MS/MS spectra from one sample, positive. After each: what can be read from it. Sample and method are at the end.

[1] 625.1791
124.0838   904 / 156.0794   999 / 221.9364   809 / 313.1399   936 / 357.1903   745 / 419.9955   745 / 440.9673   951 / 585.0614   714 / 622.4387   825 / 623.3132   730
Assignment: Best ion formula, uncertain: C28H33O16+. A better scan would help confirm this. Much of the strong signal is not assigned to this ion. Retention time: 360 s.

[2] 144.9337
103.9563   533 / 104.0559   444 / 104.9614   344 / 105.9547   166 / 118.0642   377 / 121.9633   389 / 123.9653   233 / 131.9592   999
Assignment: Likely inorganic or metal-containing ion. Retention time: 473 s.

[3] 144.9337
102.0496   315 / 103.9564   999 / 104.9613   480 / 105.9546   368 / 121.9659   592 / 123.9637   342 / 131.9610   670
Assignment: Likely inorganic or metal-containing ion. Retention time: 490 s.

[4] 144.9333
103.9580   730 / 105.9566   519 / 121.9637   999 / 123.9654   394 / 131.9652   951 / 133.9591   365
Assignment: Likely inorganic or metal-containing ion. Retention time: 492 s.

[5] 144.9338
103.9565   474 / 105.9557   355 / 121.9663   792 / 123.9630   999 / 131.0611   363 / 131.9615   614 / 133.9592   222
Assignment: Likely inorganic or metal-containing ion. Retention time: 508 s.

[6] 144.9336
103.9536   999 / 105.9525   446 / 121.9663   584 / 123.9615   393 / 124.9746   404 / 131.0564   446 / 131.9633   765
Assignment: Likely inorganic or metal-containing ion. Retention time: 510 s.

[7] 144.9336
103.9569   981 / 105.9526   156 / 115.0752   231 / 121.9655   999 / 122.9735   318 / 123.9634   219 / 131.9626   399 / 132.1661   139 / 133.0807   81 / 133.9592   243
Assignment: Likely inorganic or metal-containing ion. Retention time: 511 s.

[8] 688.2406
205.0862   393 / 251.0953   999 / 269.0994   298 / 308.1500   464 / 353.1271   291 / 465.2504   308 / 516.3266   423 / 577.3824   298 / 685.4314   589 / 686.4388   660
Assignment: Best ion formula, uncertain: C30H42NO17+. A better scan would help confirm this. Retention time: 512 s.

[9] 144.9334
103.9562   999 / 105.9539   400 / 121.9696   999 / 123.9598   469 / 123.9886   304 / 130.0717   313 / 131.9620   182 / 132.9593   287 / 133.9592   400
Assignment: Likely inorganic or metal-containing ion. Retention time: 526 s.

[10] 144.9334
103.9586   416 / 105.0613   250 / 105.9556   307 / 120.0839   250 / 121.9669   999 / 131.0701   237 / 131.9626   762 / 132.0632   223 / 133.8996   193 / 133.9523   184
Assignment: Likely inorganic or metal-containing ion. Retention time: 528 s.

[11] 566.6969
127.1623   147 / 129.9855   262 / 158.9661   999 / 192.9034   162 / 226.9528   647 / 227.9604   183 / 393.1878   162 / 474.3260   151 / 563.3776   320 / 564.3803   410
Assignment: Likely inorganic or metal-containing ion. Retention time: 543 s.

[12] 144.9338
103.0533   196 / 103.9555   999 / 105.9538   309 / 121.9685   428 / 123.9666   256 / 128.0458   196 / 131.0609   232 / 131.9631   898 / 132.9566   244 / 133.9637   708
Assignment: Likely inorganic or metal-containing ion. Retention time: 545 s.

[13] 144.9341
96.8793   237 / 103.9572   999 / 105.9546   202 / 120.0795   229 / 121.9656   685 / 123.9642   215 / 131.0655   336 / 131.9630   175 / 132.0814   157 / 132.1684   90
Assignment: Likely inorganic or metal-containing ion. Retention time: 547 s.

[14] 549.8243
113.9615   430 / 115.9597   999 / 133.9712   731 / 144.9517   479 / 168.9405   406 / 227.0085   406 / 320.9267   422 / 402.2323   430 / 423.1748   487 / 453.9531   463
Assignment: Likely inorganic or metal-containing ion. Retention time: 576 s.

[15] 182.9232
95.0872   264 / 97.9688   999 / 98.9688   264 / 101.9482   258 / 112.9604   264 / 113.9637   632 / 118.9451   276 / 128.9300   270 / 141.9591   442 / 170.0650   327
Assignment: Likely inorganic or metal-containing ion. Retention time: 577 s.

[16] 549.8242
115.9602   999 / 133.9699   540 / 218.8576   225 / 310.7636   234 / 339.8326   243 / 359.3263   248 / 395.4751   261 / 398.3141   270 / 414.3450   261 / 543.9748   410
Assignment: Likely inorganic or metal-containing ion. Retention time: 580 s.

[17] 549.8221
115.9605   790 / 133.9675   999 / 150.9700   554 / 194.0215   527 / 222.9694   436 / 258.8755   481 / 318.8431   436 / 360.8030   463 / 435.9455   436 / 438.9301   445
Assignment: Likely inorganic or metal-containing ion. Retention time: 581 s.

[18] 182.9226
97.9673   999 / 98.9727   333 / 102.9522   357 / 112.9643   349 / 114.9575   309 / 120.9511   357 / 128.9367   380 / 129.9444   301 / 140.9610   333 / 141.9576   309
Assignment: Likely inorganic or metal-containing ion. Retention time: 584 s.

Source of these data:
MS platform: maXis
Run type: standard
Material: 3-Methoxy-dictamnine-4-(2,3,4-trimethoxy)-benzoic acid
Extract: methanol
Method: Bruker maXis qTOF, C18, positive ESI, data-dependent MS/MS
Data set: Pretwick Phytochemical Library (NIH)
